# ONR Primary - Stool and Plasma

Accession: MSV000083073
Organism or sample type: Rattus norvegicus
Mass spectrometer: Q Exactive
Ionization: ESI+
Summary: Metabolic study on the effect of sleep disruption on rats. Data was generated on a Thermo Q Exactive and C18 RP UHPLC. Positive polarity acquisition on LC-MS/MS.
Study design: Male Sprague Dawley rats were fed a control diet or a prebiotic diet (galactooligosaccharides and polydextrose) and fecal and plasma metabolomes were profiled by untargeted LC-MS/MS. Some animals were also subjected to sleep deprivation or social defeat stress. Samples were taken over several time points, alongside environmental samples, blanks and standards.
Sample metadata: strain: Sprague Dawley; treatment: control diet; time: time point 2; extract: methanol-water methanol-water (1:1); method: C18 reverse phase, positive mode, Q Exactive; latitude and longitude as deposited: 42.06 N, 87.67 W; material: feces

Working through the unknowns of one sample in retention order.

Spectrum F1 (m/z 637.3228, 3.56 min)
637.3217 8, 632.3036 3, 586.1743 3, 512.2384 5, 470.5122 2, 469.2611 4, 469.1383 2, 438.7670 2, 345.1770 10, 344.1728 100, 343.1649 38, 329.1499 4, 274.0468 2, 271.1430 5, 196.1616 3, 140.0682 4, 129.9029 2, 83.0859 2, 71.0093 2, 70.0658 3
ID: C34H45N4O8+; most likely C17H22N2O4 as [2M+H]+. No structure assigned. Another ion of the same compound would help confirm this.
Peak assignments: 329.1499 = C18H21N2O4+ | 343.1649 = C19H23N2O4+ | 344.1728 = C19H24N2O4+• | 512.2384 = C27H34N3O7+ (loss of C7H11NO) | 637.3217 = precursor

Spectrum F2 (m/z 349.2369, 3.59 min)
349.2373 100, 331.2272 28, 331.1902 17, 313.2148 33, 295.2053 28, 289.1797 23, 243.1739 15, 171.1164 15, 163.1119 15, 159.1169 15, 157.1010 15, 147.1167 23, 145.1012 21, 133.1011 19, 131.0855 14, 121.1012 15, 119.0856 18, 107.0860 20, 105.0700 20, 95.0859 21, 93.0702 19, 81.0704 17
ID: The ion is C21H33O4+.
Peak assignments: 81.0704 = C6H9+ | 93.0702 = C7H9+ | 95.0859 = C7H11+ | 105.0700 = C8H9+ | 107.0860 = C8H11+ | 119.0856 = C9H11+ | 121.1012 = C9H13+ | 131.0855 = C10H11+ | 133.1011 = C10H13+ | 145.1012 = C11H13+ | 147.1167 = C11H15+ | 157.1010 = C12H13+ (loss of C9H20O4) | 159.1169 = C12H15+ (loss of C9H18O4) | 163.1119 = C11H15O+ (loss of C10H18O3) | 171.1164 = C13H15+ (loss of C8H18O4) | 243.1739 = C17H23O+ (loss of C4H10O3) | 289.1797 = C18H25O3+ (loss of C3H8O) | 295.2053 = C21H27O+ (loss of 3 H2O) | 331.2272 = C21H31O3+ (loss of H2O) | 349.2373 = precursor

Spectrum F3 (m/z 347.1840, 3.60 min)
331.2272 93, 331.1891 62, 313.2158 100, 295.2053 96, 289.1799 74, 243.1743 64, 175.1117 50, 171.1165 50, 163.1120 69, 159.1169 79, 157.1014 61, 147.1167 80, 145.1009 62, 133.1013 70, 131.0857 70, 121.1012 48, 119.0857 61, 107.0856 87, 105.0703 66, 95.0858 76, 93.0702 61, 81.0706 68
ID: The ion is C20H27O5+.
Peak assignments: 81.0706 = C6H9+ | 93.0702 = C7H9+ | 95.0858 = C7H11+ | 105.0703 = C8H9+ | 107.0856 = C8H11+ | 119.0857 = C9H11+ | 121.1012 = C9H13+ | 131.0857 = C10H11+ | 133.1013 = C10H13+ | 145.1009 = C11H13+ | 147.1167 = C11H15+ | 157.1014 = C12H13+ (loss of C8H14O5) | 159.1169 = C12H15+ (loss of C8H12O5) | 163.1120 = C11H15O+ (loss of C9H12O4) | 171.1165 = C13H15+ (loss of C7H12O5) | 175.1117 = C12H15O+ (loss of C8H12O4) | 243.1743 = C17H23O+ (loss of C3H4O4) | 289.1799 = C18H25O3+ (loss of C2H2O2)

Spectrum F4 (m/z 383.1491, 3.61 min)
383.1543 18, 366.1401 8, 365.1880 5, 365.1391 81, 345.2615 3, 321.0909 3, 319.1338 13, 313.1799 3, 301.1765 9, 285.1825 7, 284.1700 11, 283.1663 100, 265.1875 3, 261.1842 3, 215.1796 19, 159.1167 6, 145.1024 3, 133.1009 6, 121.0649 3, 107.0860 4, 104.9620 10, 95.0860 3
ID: Best ion formula, uncertain: C17H28NaO6S+.
Peak assignments: 104.9620 = H2NaO3S+ | 107.0860 = C8H11+ | 133.1009 = C10H13+ | 159.1167 = C12H15+ | 215.1796 = C16H23+ (loss of CH5NaO6S) | 285.1825 = C17H26NaO2+ (loss of H2O4S) | 319.1338 = C16H24NaO3S+ (loss of CH2O2 + H2O) | 365.1391 = C17H26NaO5S+ (loss of H2O) | 383.1543 = precursor

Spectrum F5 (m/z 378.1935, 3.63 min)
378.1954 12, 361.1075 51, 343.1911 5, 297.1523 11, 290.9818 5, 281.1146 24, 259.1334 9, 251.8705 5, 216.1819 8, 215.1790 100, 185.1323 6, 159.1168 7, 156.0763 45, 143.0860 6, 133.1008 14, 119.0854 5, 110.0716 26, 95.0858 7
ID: Low-mass fragments fit 159.1168 C12H15+, 143.0860 C11H11+, 119.0854 C9H11+, 110.0716 C5H8N3+, 95.0858 C7H11+. No confident formula. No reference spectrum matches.

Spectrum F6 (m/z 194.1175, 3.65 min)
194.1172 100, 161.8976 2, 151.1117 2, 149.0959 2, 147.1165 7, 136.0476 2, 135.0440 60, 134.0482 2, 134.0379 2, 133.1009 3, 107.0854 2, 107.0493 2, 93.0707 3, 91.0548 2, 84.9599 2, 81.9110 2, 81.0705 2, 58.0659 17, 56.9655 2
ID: [M]+ of C11H16NO2; best candidate, uncertain: (4-carboxyphenyl)methyl-trimethylazanium, C[N+](C)(C)Cc1ccc(C(=O)O)cc1.
Peak assignments: 58.0659 = C3H8N+ (loss of C8H8O2) | 93.0707 = C7H9+ (loss of C4H7NO2) | 107.0493 = C7H7O+ (loss of C4H9NO) | 133.1009 = C10H13+ (loss of CH3NO2) | 135.0440 = C8H7O2+ (loss of C3H9N) | 149.0959 = C10H13O+ (loss of CH3NO) | 194.1172 = precursor
Structure candidates for C11H16NO2 [M]+, most likely first: 0.55 (4-carboxyphenyl)methyl-trimethylazanium, C[N+](C)(C)Cc1ccc(C(=O)O)cc1 | 0.06 (3-carboxyphenyl)methyl-trimethylazanium, C[N+](C)(C)Cc1cccc(C(=O)O)c1 | 0.39 none of these

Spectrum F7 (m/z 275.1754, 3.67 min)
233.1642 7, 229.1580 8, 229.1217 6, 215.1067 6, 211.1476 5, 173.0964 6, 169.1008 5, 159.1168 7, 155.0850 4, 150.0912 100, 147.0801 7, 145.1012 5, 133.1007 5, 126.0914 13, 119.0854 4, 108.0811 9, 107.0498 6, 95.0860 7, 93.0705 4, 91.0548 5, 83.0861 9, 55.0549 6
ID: Best ion formula, uncertain: C16H23N2O2+. A better scan would help confirm this.
Peak assignments: 55.0549 = C4H7+ | 83.0861 = C6H11+ (loss of C10H12N2O2) | 91.0548 = C7H7+ (loss of C9H16N2O2) | 93.0705 = C7H9+ (loss of C9H14N2O2) | 95.0860 = C7H11+ (loss of C9H12N2O2) | 107.0498 = C7H7O+ (loss of C9H16N2O) | 108.0811 = C7H10N+ (loss of C9H13NO2) | 119.0854 = C9H11+ (loss of C7H12N2O2) | 126.0914 = C7H12NO+ (loss of C9H11NO) | 133.1007 = C10H13+ (loss of C6H10N2O2) | 145.1012 = C11H13+ (loss of C5H10N2O2) | 147.0801 = C10H11O+ (loss of C6H12N2O) | 150.0912 = C9H12NO+ (loss of C7H11NO) | 155.0850 = C12H11+ (loss of C4H12N2O2) | 159.1168 = C12H15+ (loss of C4H8N2O2) | 169.1008 = C13H13+ (loss of C3H10N2O2) | 173.0964 = C12H13O+ (loss of C4H10N2O) | 215.1067 = C14H15O2+ (loss of C2H8N2) | 229.1217 = C15H17O2+ (loss of CH6N2) | 233.1642 = C14H21N2O+ (loss of C2H2O)

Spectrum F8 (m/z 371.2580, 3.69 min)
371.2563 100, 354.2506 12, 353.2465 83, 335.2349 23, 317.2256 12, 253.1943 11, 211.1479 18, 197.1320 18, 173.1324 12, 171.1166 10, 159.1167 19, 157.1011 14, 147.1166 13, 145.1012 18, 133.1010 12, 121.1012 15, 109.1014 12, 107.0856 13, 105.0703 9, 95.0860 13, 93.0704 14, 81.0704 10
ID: The ion is C24H35O3+. Class: Steroids and steroid derivatives.
Peak assignments: 81.0704 = C6H9+ | 93.0704 = C7H9+ | 95.0860 = C7H11+ | 105.0703 = C8H9+ | 107.0856 = C8H11+ | 109.1014 = C8H13+ | 121.1012 = C9H13+ | 133.1010 = C10H13+ | 145.1012 = C11H13+ | 147.1166 = C11H15+ | 157.1011 = C12H13+ | 159.1167 = C12H15+ | 171.1166 = C13H15+ | 173.1324 = C13H17+ (loss of C11H18O3) | 197.1320 = C15H17+ (loss of C9H18O3) | 211.1479 = C16H19+ (loss of C8H16O3) | 371.2563 = precursor

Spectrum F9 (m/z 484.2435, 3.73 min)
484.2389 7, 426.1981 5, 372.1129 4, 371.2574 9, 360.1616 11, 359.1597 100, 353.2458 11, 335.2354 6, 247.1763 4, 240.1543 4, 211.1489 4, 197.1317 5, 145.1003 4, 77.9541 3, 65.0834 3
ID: Best ion formula, uncertain: C26H34N3O6+. A better scan would help confirm this.
Peak assignments: 197.1317 = C15H17+ | 211.1489 = C16H19+ | 353.2458 = C22H31N3O+• | 359.1597 = C19H23N2O5+ (loss of C7H11NO) | 484.2389 = precursor

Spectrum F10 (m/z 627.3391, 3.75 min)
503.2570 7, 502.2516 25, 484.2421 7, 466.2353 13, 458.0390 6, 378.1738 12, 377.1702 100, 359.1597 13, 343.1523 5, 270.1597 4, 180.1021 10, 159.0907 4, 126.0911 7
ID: Best ion formula, uncertain: C33H47N4O8+.
Peak assignments: 126.0911 = C7H12NO+ | 180.1021 = C10H14NO2+ | 270.1597 = C16H20N3O+ | 359.1597 = C19H23N2O5+ | 377.1702 = C19H25N2O6+

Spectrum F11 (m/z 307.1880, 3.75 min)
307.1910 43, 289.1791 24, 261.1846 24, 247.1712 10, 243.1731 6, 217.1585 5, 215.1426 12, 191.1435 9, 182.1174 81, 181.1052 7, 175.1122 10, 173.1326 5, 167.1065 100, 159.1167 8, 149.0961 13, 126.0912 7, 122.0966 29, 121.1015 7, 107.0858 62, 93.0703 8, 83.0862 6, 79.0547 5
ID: Best ion formula, uncertain: C18H27O4+.
Peak assignments: 79.0547 = C6H7+ | 83.0862 = C6H11+ | 93.0703 = C7H9+ | 107.0858 = C8H11+ | 121.1015 = C9H13+ (loss of C9H14O4) | 149.0961 = C10H13O+ (loss of C8H14O3) | 159.1167 = C12H15+ (loss of C6H12O4) | 167.1065 = C10H15O2+ (loss of C8H12O2) | 173.1326 = C13H17+ (loss of C5H10O4) | 175.1122 = C12H15O+ (loss of C6H12O3) | 191.1435 = C13H19O+ (loss of C5H8O3) | 215.1426 = C15H19O+ (loss of C3H8O3) | 217.1585 = C15H21O+ (loss of C3H6O3) | 261.1846 = C17H25O2+ (loss of CH2O2) | 289.1791 = C18H25O3+ (loss of H2O) | 307.1910 = precursor

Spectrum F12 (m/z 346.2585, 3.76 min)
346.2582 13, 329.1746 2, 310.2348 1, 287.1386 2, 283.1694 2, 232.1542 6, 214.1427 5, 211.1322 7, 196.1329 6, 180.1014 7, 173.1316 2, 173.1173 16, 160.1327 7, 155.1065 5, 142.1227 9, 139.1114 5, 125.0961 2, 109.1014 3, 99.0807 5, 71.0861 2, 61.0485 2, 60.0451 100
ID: Low-mass fragments fit 173.1173 C9H17O3+, 142.1227 C8H16NO+, 139.1114 C9H15O+, 99.0807 C6H11O+. No confident formula. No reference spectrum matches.

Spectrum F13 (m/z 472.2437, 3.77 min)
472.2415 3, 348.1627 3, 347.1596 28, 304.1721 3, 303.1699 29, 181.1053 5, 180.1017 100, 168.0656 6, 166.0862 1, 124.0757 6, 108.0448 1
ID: Best ion formula, uncertain: C25H34N3O6+. Another ion of the same compound would help confirm this.
Peak assignments: 124.0757 = C7H10NO+ | 168.0656 = C8H10NO3+ | 180.1017 = C10H14NO2+ | 303.1699 = C17H23N2O3+ (loss of C8H11NO3) | 347.1596 = C18H23N2O5+ (loss of C7H11NO) | 472.2415 = precursor

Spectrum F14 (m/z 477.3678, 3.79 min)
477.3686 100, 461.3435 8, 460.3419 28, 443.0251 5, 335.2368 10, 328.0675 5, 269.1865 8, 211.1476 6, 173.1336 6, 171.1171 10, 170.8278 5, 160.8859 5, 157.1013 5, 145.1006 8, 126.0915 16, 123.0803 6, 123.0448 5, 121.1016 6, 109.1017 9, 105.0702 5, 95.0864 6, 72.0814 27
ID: C28H49N2O4+; most likely C28H48N2O4 as [M+H]+. No structure assigned.
Peak assignments: 72.0814 = C4H10N+ | 95.0864 = C7H11+ | 105.0702 = C8H9+ | 109.1017 = C8H13+ | 121.1016 = C9H13+ | 123.0448 = C7H7O2+ | 123.0803 = C8H11O+ | 126.0915 = C7H12NO+ | 145.1006 = C11H13+ | 157.1013 = C12H13+ | 171.1171 = C13H15+ | 173.1336 = C13H17+ | 211.1476 = C16H19+ | 269.1865 = C14H25N2O3+ | 460.3419 = C28H46NO4+ (loss of NH3) | 477.3686 = precursor
Structure candidates for C28H48N2O4 [M+H]+, most likely first: 0.06 CC(CCC(=O)NCCCCN)C1CCC2C3C(=O)C(O)C4CC(O)CCC4(C)C3CCC12C (in silico) | 0.05 CC(CCC(=O)NCCCCN)C1CCC2C3C(O)CC4CC(=O)CCC4(C)C3CC(O)C12C (in silico) | 0.89 none of these

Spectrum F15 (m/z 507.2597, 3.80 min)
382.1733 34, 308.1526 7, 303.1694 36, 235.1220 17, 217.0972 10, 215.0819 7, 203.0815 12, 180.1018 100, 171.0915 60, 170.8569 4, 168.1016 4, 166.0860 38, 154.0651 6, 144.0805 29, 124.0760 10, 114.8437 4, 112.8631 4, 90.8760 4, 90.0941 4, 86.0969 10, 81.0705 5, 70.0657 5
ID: Low-mass fragments fit 171.0915 C11H11N2+, 144.0805 C10H10N+, 124.0760 C7H10NO+, 86.0969 C5H12N+, 70.0657 C4H8N+. No confident formula. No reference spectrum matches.

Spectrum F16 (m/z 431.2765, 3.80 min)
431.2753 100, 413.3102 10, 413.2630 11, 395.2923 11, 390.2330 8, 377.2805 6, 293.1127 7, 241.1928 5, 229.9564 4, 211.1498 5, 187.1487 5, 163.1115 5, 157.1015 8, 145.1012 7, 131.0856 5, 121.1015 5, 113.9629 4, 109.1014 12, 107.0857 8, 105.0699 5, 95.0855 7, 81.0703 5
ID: Best ion formula, uncertain: C24H40NaO5+.
Peak assignments: 81.0703 = C6H9+ | 95.0855 = C7H11+ | 105.0699 = C8H9+ | 107.0857 = C8H11+ | 109.1014 = C8H13+ | 121.1015 = C9H13+ | 131.0856 = C10H11+ | 145.1012 = C11H13+ | 157.1015 = C12H13+ | 163.1115 = C11H15O+ | 187.1487 = C14H19+ | 431.2753 = precursor

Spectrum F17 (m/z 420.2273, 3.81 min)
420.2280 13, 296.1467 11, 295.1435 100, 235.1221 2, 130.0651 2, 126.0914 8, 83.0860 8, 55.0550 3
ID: C25H30N3O3+; most likely C25H29N3O3 as [M+H]+. No structure assigned.
Peak assignments: 83.0860 = C6H11+ | 126.0914 = C7H12NO+ | 295.1435 = C18H19N2O2+ (loss of C7H11NO) | 420.2280 = precursor

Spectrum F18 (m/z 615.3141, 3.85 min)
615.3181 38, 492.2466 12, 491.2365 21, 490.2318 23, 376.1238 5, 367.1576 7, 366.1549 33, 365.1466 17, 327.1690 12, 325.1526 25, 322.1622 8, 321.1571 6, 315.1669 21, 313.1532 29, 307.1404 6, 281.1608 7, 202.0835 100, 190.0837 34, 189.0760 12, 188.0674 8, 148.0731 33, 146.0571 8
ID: [M+Na]+ of C33H44N4O6; best candidate, uncertain: Urobilinogen, CCC1=C(C)C(Cc2[nH]c(Cc3[nH]c(CC4NC(=O)C(C)=C4CC)c(C)c3CCC(=O)O)c(CCC(=O)O)c2C)NC1=O. Class: Tetrapyrroles and derivatives.
Peak assignments: 148.0731 = C7H11NNaO+ | 188.0674 = C6H10N3O4+ | 189.0760 = C8H13O5+ | 190.0837 = C9H13NNaO2+ | 202.0835 = C10H13NNaO2+ | 281.1608 = C13H21N4O3+ | 307.1404 = C14H19N4O4+ | 313.1532 = C16H22N2NaO3+ | 315.1669 = C13H23N4O5+ | 321.1571 = C18H22N2NaO2+ | 322.1622 = C15H25NNaO5+ | 325.1526 = C17H22N2NaO3+ | 327.1690 = C17H24N2NaO3+ | 490.2318 = C26H33N3NaO5+ (loss of C7H11NO) | 492.2466 = C26H35N3NaO5+ (loss of C7H9NO) | 615.3181 = precursor
Structure candidates for C33H44N4O6 [M+Na]+, most likely first: 0.68 Urobilinogen, CCC1=C(C)C(Cc2[nH]c(Cc3[nH]c(CC4NC(=O)C(C)=C4CC)c(C)c3CCC(=O)O)c(CCC(=O)O)c2C)NC1=O | 0.08 CCC1=C(C)C(Cc2[nH]c(Cc3[nH]c(CC4NC(=O)C(CC)=C4C)c(C)c3CCC(=O)O)c(CCC(=O)O)c2C)NC1=O | 0.24 none of these

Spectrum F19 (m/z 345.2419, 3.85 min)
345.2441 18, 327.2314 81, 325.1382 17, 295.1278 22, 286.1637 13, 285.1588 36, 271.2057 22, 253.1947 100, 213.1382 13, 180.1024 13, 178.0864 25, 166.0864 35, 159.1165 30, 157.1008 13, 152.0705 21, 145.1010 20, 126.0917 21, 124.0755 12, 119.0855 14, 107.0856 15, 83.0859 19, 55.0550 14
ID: C22H33O3+; most likely C22H32O3 as [M+H]+. No structure assigned.
Peak assignments: 55.0550 = C4H7+ | 83.0859 = C6H11+ | 107.0856 = C8H11+ | 119.0855 = C9H11+ | 145.1010 = C11H13+ | 157.1008 = C12H13+ (loss of C10H20O3) | 159.1165 = C12H15+ (loss of C10H18O3) | 253.1947 = C19H25+ (loss of C3H8O3) | 271.2057 = C19H27O+ (loss of C3H6O2) | 327.2314 = C22H31O2+ (loss of H2O) | 345.2441 = precursor
Structure candidates for C22H32O3 [M+H]+, most likely first: 0.22 CC1C(=O)OC2CC3C4CCC5CC(=O)CCC5(C)C4CCC3(C)C21 | 0.07 CC1C(=O)OC2CC3C4CCC5CC6OC6CC5(C)C4CCC3(C)C21 | 0.06 Vespertilin, CC1C(=O)OC2CC3C4CC=C5CC(O)CCC5(C)C4CCC3(C)C21 | 0.03 CC12CCC(=O)CC1CCC1C2CCC2(C)C1CCC21CC(=O)CO1 | 0.62 none of these

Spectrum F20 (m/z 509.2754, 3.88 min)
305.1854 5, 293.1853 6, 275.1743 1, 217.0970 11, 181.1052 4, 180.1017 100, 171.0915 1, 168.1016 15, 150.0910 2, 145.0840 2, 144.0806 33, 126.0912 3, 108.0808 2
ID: Best ion formula, uncertain: C28H37N4O5+. Another ion of the same compound would help confirm this.
Peak assignments: 144.0806 = C10H10N+ | 168.1016 = C9H14NO2+ | 180.1017 = C10H14NO2+ | 217.0970 = C12H13N2O2+ | 293.1853 = C16H25N2O3+ | 305.1854 = C17H25N2O3+

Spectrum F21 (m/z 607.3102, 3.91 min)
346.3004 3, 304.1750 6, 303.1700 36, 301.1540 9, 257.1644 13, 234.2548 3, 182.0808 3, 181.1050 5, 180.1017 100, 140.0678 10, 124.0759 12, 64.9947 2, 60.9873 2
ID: C33H43N4O7+; most likely C33H42N4O7 as [M+H]+. No structure assigned. Class: Tetrapyrroles and derivatives.
Peak assignments: 124.0759 = C7H10NO+ | 180.1017 = C10H14NO2+ | 257.1644 = C16H21N2O+ | 301.1540 = C17H21N2O3+ | 303.1700 = C17H23N2O3+

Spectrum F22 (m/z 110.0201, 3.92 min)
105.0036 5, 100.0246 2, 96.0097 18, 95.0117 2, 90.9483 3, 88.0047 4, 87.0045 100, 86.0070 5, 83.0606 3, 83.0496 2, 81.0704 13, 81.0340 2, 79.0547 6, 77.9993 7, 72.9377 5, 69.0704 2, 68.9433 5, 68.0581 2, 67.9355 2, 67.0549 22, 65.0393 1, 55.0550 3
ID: Likely magnesium adduct ion: MgC2H4N3O+. A better scan would help confirm this.
